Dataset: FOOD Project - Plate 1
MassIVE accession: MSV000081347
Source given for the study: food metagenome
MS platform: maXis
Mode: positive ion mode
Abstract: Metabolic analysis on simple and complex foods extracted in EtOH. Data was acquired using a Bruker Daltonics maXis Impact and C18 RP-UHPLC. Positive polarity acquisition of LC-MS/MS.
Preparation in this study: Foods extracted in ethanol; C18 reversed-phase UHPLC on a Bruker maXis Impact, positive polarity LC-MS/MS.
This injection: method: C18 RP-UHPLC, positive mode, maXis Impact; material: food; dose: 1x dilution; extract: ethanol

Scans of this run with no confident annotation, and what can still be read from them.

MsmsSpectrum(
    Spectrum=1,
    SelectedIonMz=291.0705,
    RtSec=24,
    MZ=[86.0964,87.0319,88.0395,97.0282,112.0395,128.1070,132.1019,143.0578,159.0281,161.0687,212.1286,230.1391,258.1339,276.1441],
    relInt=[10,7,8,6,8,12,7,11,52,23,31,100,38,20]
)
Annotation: Composition C10H12N4NaO5+; not identified further. Some main peaks are unassigned, so the spectrum may be mixed.

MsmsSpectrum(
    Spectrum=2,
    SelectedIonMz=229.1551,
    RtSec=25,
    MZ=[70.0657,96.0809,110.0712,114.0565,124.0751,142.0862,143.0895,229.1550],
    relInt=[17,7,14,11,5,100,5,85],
    ann=["C4H8N+","C6H10N+","","","C7H10NO+","C7H12NO2+","","C11H21N2O3+ (precursor)"]
)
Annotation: [M]+ of C11H21N2O3; best candidate, uncertain: Tmap, CC(C(=O)N1CCCC1C(=O)[O-])[N+](C)(C)C. (p = 0.67).
Possible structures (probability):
  Tmap, CC(C(=O)N1CCCC1C(=O)[O-])[N+](C)(C)C as [M]+: 67%
  C[N+](C)(C)CCC(=O)N1CCCC1C(=O)O as [M]+ (in silico): 3%
  something else: 30%

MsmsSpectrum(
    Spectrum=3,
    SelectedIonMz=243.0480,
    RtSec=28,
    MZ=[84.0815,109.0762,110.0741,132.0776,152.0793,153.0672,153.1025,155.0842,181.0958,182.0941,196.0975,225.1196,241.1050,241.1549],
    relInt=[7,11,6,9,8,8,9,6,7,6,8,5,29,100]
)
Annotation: Not annotated.

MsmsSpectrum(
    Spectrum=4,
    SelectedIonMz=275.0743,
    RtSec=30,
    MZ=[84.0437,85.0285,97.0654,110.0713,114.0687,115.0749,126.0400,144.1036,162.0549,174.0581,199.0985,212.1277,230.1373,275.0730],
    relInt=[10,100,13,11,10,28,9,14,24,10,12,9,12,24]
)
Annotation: Low-mass fragments fit 97.0654 C6H9O+, 85.0285 C4H5O2+.

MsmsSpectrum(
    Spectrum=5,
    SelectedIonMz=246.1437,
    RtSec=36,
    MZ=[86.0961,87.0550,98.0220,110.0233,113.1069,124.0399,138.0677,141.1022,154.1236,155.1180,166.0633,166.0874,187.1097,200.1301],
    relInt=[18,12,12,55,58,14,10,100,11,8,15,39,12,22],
    ann=["C5H12N+","C3H7N2O+","","C5H4NO2+","C6H13N2+","C6H6NO2+","C8H10O2+•","C7H13N2O+","C9H16NO+","C8H15N2O+","C9H10O3+•","C9H12NO2+","",""]
)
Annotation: Tentatively Asn-Leu, CC(C)CC(NC(=O)C(N)CC(N)=O)C(=O)O or a related isomer (C10H19N3O4, [M+H]+). (p = 0.62).
Possible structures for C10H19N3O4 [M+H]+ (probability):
  Asn-Leu, CC(C)CC(NC(=O)C(N)CC(N)=O)C(=O)O: 62%
  Asparaginyl-Isoleucine, CCC(C)C(NC(=O)C(N)CC(N)=O)C(=O)O: 4%
  something else: 34%

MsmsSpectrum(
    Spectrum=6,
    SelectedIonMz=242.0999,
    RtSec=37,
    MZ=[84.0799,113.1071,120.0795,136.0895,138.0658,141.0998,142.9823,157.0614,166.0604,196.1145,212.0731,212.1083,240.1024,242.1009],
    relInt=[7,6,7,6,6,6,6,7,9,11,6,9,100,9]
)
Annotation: Composition C9H17NNaO5+; not identified further. Another ion of the same compound would help confirm this. Some main peaks are unassigned, so the spectrum may be mixed.

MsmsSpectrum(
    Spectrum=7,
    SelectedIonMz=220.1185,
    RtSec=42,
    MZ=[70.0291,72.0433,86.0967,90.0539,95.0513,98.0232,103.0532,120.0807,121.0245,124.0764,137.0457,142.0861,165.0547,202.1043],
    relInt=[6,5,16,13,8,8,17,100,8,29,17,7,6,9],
    ann=["C3H4NO+","","C5H12N+","","","C4H4NO2+","","C8H10N+","","C7H10NO+","C4H9O5+","C7H12NO2+","",""]
)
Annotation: [M+H]+ of C9H17NO5, probably pantothenic acid, CC(C)(CO)C(O)C(=O)NCCC(=O)O. (p = 0.84).
Possible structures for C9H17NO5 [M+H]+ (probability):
  pantothenic acid, CC(C)(CO)C(O)C(=O)NCCC(=O)O: 84%
  something else: 16%

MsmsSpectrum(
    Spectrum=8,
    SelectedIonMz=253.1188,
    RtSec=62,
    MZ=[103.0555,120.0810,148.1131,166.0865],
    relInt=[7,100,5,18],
    ann=["C8H7+","C8H10N+","C10H14N+","C9H12NO2+"]
)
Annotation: Tentatively Ser-phe, NC(CO)C(=O)NC(Cc1ccccc1)C(=O)O or a related isomer (C12H16N2O4, [M+H]+). (p = 0.52).
Possible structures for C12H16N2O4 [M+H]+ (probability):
  Ser-phe, NC(CO)C(=O)NC(Cc1ccccc1)C(=O)O: 52%
  H-Phe-Ser-OH, NC(Cc1ccccc1)C(=O)NC(CO)C(=O)O: 11%
  something else: 37%

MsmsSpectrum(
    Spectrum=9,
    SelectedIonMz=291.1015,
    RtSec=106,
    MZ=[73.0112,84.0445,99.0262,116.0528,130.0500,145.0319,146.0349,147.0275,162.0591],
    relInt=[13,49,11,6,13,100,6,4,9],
    ann=["C3H5S+","C4H6NO+","C5H7S+","C5H10NS+","C5H8NO3+","C6H9O2S+","","C9H7S+","C6H12NO2S+"]
)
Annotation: [M+H]+ of C11H18N2O5S; best candidate, uncertain: CC=CSCC(NC(=O)CCC(N)C(=O)O)C(=O)O. (p = 0.55).
Possible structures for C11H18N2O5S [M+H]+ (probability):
  CC=CSCC(NC(=O)CCC(N)C(=O)O)C(=O)O: 55%
  something else: 45%

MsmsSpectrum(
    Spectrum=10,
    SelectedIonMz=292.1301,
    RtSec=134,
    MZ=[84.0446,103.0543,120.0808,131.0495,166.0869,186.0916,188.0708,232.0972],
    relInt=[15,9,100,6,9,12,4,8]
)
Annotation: Formula candidates: C14H18N3O4+ (92% of fragment height). If right, neutral C14H17N3O4, [M+H]+. Assuming C14H18N3O4+: fragments: 232.0972 C13H14NO3+, 188.0708 C11H10NO2+, 186.0916 C12H12NO+, 166.0869 C9H12NO2+, 131.0495 C9H7O+, 120.0808 C8H10N+, 103.0543 C8H7+, 84.0446 C4H6NO+.

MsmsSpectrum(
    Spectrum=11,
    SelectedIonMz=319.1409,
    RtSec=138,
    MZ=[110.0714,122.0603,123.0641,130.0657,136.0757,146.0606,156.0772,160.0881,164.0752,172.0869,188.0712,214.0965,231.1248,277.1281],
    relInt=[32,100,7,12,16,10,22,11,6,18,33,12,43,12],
    ann=["C5H8N3+","C7H8NO+","","C9H8N+","C8H10NO+","C9H8NO+","C6H10N3O2+","C9H10N3+","","C10H10N3+","C11H10NO2+","C9H14N2O4+•","C12H15N4O+",""]
)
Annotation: Tentative composition C15H19N4O4+. Class: Carboxylic acids and derivatives. (p = 0.67)

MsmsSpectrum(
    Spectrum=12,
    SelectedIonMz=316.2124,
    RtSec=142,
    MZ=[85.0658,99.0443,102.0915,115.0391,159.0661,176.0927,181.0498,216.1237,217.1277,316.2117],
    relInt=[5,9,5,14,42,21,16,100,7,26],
    ann=["C5H9O+","C5H7O2+","C5H12NO+","C5H7O3+","C7H11O4+","C7H14NO4+","","C10H18NO4+","","C16H30NO5+ (precursor)"]
)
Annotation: [M+H]+ of C16H29NO5; best candidate, uncertain: COC(=O)CCC(=O)OCCN1C(C)(C)CC(O)CC1(C)C. (p = 0.63).
Possible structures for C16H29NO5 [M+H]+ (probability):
  COC(=O)CCC(=O)OCCN1C(C)(C)CC(O)CC1(C)C: 63%
  C=C(CC(=O)OC)OOCCN1C(C)(C)CC(O)CC1(C)C: 6%
  COC(=O)CCC(=O)OCCN1C(C)(C)CCC(O)C1(C)C: 3%
  something else: 28%

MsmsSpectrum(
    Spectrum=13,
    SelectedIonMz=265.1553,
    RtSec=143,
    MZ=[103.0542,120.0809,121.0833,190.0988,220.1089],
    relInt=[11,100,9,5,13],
    ann=["C8H7+","C8H10N+","","","C13H16O3+•"]
)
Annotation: Tentatively Phenylalanylvaline, CC(C)C(NC(=O)C(N)Cc1ccccc1)C(=O)O or a related isomer (C14H20N2O3, [M+H]+). (p = 0.65).
Possible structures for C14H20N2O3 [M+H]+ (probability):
  Phenylalanylvaline, CC(C)C(NC(=O)C(N)Cc1ccccc1)C(=O)O: 65%
  something else: 35%

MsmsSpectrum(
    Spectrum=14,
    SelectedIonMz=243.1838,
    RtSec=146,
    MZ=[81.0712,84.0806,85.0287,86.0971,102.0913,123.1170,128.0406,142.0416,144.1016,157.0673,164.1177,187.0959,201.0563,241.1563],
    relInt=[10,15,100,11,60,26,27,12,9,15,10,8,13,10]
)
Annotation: Low-mass fragments fit 123.1170 C9H15+, 86.0971 C5H12N+, 84.0806 C5H10N+.

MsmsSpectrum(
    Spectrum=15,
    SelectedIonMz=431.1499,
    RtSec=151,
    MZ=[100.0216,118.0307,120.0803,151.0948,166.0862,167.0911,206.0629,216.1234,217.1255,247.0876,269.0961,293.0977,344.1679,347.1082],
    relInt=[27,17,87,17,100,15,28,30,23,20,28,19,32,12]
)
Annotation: Mass differences fit C6H10O5 to 269.0961. Low-mass fragments fit 120.0803 C8H10N+. Commonly read as 120.0803 (phenylalanine immonium), though other structures fit.

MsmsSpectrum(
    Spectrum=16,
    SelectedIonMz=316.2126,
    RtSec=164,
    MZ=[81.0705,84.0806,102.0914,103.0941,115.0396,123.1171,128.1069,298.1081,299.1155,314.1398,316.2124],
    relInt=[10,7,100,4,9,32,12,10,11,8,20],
    ann=["C6H9+","C5H10N+","C5H12NO+","","C5H7O3+","C9H15+","C7H14NO+","","","","C16H30NO5+ (precursor)"]
)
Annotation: Likely formula C16H29NO5 ([M+H]+, ion C16H30NO5+). (p = 0.89).
Possible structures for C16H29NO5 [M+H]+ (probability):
  COC(=O)CCC(=O)OCCN1C(C)(C)CC(O)CC1(C)C: 11%
  CC1(C)CC(OC(=O)CCCC(=O)O)CC(C)(C)N1CCO (in silico): 3%
  COC(=O)CCC(=O)OC1CC(C)(C)N(CCO)C(C)(C)C1 (in silico): 3%
  something else: 83%

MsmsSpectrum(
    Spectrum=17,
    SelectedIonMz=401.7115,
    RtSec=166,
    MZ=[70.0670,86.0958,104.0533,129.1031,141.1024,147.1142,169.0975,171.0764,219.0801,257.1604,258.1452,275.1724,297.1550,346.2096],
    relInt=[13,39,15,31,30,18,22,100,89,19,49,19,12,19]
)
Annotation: Low-mass fragments fit 171.0764 C7H11N2O3+, 129.1031 C6H13N2O+, 86.0958 C5H12N+. Commonly read as 86.0958 (leucine or isoleucine immonium), though other structures fit.

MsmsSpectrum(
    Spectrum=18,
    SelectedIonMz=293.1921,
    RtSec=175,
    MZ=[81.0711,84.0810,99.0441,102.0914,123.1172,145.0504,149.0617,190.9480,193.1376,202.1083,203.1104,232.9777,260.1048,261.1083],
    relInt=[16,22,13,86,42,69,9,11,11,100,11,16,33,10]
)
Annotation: Low-mass fragments fit 123.1172 C9H15+, 84.0810 C5H10N+, 81.0711 C6H9+. Commonly read as 84.0810 (lysine or pipecolate immonium), though other structures fit.

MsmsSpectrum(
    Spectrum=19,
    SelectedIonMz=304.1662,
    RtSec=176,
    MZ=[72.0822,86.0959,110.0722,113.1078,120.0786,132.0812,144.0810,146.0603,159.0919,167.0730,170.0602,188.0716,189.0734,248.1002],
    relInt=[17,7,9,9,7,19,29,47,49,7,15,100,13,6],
    ann=["","C5H12N+","C5H8N3+","C6H13N2+","","C9H10N+","C10H10N+","C9H8NO+","C10H11N2+","","C11H8NO+","C11H10NO2+","",""]
)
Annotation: Tentatively Val-trp, CC(C)C(N)C(=O)NC(Cc1c[nH]c2ccccc12)C(=O)O or a related isomer (C16H21N3O3, [M+H]+). (p = 0.60).
Possible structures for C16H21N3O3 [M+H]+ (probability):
  Val-trp, CC(C)C(N)C(=O)NC(Cc1c[nH]c2ccccc12)C(=O)O: 60%
  2-(2-aminopentanoylamino)-3-(1H-indol-3-yl)propanoic acid, CCCC(N)C(=O)NC(Cc1c[nH]c2ccccc12)C(=O)O: 7%
  tryptophylvaline, CC(C)C(NC(=O)C(N)Cc1c[nH]c2ccccc12)C(=O)O: 4%
  something else: 29%

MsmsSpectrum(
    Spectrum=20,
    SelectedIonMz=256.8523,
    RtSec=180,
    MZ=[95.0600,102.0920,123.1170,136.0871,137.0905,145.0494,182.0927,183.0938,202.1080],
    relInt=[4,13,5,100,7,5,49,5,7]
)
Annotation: Unassigned.

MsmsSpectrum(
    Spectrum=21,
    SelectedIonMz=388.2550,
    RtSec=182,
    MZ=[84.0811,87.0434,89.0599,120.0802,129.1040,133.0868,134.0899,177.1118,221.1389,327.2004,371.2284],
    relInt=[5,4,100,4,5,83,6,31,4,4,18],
    ann=["","C4H7O2+","C4H9O2+ from *CCOCCO","","","C6H13O3+ from *CCOCCOCCO","","C8H17O4+ from *CCOCCOCCOCCO","","C14H31O8+ from *OCCOCCOCCOCCOCCOCCOCCO","C16H35O9+"]
)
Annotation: [M+NH4]+ of C16H34O9, probably Octaethylene glycol, OCCOCCOCCOCCOCCOCCOCCOCCO. (p = 0.87).
Possible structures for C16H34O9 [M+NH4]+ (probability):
  Octaethylene glycol, OCCOCCOCCOCCOCCOCCOCCOCCO: 87%
  something else: 13%

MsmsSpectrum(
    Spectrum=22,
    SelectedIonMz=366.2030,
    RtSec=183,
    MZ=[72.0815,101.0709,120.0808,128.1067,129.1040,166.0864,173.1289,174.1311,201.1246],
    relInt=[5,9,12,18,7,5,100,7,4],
    ann=["C4H10N+","C4H9N2O+","C8H10N+","C7H14NO+","","C9H12NO2+","C8H17N2O2+","","C9H17N2O3+"]
)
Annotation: Tentatively Thr-Val-Phe, CC(C)C(NC(=O)C(N)C(C)O)C(=O)NC(Cc1ccccc1)C(=O)O or a related isomer (C18H27N3O5, [M+H]+). Class: Polypeptides. (p = 0.52).
Possible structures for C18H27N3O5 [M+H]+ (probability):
  Thr-Val-Phe, CC(C)C(NC(=O)C(N)C(C)O)C(=O)NC(Cc1ccccc1)C(=O)O: 52%
  something else: 48%

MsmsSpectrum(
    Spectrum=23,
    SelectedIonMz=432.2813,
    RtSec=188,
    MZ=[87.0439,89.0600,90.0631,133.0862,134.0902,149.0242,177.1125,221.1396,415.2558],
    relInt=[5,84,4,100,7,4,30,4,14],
    ann=["C4H7O2+","C4H9O2+ from *CCOCCO","","C6H13O3+ from *CCOCCOCCO","","C8H5O3+","C8H17O4+ from *CCOCCOCCOCCO","C10H21O5+ from *CCOCCOCCOCCOCCO","C18H39O10+"]
)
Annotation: [M+NH4]+ of C18H38O10, probably Nonaethylene glycol, OCCOCCOCCOCCOCCOCCOCCOCCOCCO. (p = 0.88).
Possible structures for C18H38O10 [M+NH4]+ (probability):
  Nonaethylene glycol, OCCOCCOCCOCCOCCOCCOCCOCCOCCO: 88%
  something else: 12%

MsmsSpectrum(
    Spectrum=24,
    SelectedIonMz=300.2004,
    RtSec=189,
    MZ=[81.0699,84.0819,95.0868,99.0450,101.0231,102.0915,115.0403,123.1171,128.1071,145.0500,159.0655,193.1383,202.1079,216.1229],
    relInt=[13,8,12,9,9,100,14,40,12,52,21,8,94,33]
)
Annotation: Probably not a sample metabolite as such: magnesium adduct ion, MgC12H31NO4Na+. (p = 0.56)

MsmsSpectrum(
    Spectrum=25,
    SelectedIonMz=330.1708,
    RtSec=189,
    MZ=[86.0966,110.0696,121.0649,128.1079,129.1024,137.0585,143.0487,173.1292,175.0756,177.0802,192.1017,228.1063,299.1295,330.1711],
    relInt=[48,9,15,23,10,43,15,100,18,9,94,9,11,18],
    ann=["C5H12N+","","C8H9O+","C7H14NO+","","","C10H7O+","","C11H11O2+","","C11H14NO2+","","C18H19O4+","C19H24NO4+ (precursor)"]
)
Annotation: Composition C19H24NO4+; not identified further. (p = 1.00)

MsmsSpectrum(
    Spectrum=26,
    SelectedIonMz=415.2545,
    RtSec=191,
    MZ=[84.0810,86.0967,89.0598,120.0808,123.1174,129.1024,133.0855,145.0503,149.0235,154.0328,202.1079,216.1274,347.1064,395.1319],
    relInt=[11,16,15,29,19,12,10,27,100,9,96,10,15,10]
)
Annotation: Low-mass fragments fit 123.1174 C9H15+, 120.0808 C8H10N+, 89.0598 C4H9O2+, 86.0967 C5H12N+, 84.0810 C5H10N+. Commonly read as 120.0808 (phenylalanine immonium), 89.0598 (polyethylene glycol unit), though other structures fit.

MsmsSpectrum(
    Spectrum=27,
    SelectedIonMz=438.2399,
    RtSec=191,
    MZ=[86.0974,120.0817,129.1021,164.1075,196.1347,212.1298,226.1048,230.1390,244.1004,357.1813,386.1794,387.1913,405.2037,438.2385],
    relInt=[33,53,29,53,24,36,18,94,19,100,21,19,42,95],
    ann=["C5H12N+","C8H10N+","C6H13N2O+","C10H14NO+","C11H18NO2+","C11H18NO3+","","C11H20NO4+","C17H12N2+•","C20H25N2O4+","","","C24H27N3O3+•","C25H32N3O4+ (precursor)"]
)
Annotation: Tentative composition C25H32N3O4+. (p = 0.53)

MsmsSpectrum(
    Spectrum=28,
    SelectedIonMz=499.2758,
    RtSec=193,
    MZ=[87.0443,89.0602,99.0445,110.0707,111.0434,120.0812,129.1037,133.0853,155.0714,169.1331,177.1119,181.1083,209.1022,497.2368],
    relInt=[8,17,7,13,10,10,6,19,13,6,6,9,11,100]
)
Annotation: Composition C22H43O12+; not identified further. This scan alone may not settle the call. Some main peaks are unassigned, so the spectrum may be mixed.

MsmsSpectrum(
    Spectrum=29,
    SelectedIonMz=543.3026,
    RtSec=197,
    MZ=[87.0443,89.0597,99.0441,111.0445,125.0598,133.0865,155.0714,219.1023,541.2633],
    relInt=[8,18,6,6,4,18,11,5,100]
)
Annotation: Tentative composition C24H47O13+. Some main peaks are unassigned, so the spectrum may be mixed.
